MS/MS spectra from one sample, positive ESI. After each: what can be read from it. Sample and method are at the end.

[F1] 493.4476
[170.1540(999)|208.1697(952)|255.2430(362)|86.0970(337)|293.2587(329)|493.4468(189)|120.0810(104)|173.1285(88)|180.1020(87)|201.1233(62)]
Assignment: Ranked ion formulas (unconfirmed): C29H57N4O2+ 0.35. Low-mass fragments fit 173.1285 C8H17N2O2+, 170.1540 C10H20NO+, 86.0970 C5H12N+. Elutes at 386 s.

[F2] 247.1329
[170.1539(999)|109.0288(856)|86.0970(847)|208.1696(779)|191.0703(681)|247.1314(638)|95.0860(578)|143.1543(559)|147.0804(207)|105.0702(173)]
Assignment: Losses from the precursor: C4H8 to 191.0703. Low-mass fragments fit 170.1539 C10H20NO+, 147.0804 C10H11O+, 143.1543 C8H19N2+, 109.0288 C6H5O2+, 105.0702 C8H9+, 95.0860 C7H11+, 86.0970 C5H12N+. Elutes at 391 s.

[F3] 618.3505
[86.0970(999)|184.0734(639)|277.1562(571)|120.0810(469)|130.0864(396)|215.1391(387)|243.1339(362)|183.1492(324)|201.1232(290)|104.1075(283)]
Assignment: Low-mass fragments fit 130.0864 C6H12NO2+, 104.1075 C5H14NO+, 86.0970 C5H12N+. Elutes at 392 s.

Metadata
Study organism: Lingulodinium
MS platform: Q Exactive
Study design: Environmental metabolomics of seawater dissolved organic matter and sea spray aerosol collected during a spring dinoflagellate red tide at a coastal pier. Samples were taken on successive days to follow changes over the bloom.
Run details: material: seawater dissolved organic matter (PPL extracted); setting: coastal pier, red tide bloom; method: positive mode
Project: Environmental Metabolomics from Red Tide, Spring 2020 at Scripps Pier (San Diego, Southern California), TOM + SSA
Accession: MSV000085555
